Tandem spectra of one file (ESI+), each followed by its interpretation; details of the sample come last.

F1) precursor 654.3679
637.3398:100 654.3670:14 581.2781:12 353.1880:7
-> Tentative formulas, best first: C28H57NNaO14+ (100% of fragment height). Retention time: 203 s.

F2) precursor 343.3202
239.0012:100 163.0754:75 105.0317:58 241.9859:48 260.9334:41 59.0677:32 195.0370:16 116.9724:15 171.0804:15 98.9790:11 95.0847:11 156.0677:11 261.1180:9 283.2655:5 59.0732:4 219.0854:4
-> Tentative composition C21H43O3+. A better scan would help confirm this. Retention time: 212 s.

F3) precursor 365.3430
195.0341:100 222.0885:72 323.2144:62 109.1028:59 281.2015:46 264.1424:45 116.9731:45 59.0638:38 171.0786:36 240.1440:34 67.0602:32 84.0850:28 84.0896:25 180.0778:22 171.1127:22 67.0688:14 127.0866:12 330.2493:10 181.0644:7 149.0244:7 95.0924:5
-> Tentative composition C24H45O2+. A better scan would help confirm this. Retention time: 220 s.

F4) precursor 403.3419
385.3322:100[C23H45O4+ (H2O lost)] 403.3479:43 195.0368:11 116.9677:9 57.0750:6 209.0784:5 217.0157:5 83.0498:4[C5H7O+]
-> Ion C23H47O5+, likely [M+H]+ of C23H46O5; structure open. Likely class: Fatty Acyls. A better scan would help confirm this. Retention time: 207 s.
Ranked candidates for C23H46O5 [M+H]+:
  [3-hydroxy-2,2-bis(hydroxymethyl)propyl] octadecanoate, CCCCCCCCCCCCCCCCCC(=O)OCC(CO)(CO)CO 0.18
  CC(CCC(C(=O)OCC(CO)(CO)CO)C(C)CC(C)(C)C)CC(C)(C)C 0.05
  something else 0.77

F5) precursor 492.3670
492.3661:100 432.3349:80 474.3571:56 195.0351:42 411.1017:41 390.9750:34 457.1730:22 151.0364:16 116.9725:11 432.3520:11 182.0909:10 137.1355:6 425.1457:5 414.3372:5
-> Tentative composition C29H50NO5+. Some main peaks are unassigned, so the spectrum may be mixed. Retention time: 202 s.

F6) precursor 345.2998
327.2892:100[C20H39O3+ (H2O lost)] 253.2534:30[C17H33O+ (C3H8O3 lost)] 345.3017:23[C20H41O4+ precursor] 57.0744:7 71.0886:5 271.2625:5[C17H35O2+ (C3H6O2 lost)] 95.0870:5[C7H11+] 85.1036:4
-> Tentatively the lipid MG 17:0 (C20H40O4, [M+H]+). Retention time: 194 s.

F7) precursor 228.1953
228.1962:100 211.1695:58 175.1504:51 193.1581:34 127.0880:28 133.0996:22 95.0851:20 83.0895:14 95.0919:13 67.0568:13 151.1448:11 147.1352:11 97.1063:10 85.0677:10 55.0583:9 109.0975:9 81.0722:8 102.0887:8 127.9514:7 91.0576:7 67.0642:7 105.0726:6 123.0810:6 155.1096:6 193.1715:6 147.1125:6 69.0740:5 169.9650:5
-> Ion formula C13H26NO2+; adduct and structure open. Retention time: 197 s.

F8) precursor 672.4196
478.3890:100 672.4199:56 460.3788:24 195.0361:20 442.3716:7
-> Tentative formulas, best first: C33H64NNaO9P+ (87% of fragment height). Retention time: 201 s.

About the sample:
Organism listed for the study: Homo sapiens/Rattus norvegicus
Study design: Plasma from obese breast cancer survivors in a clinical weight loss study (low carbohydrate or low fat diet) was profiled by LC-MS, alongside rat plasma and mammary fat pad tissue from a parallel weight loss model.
Method: QTOF positive mode
Project: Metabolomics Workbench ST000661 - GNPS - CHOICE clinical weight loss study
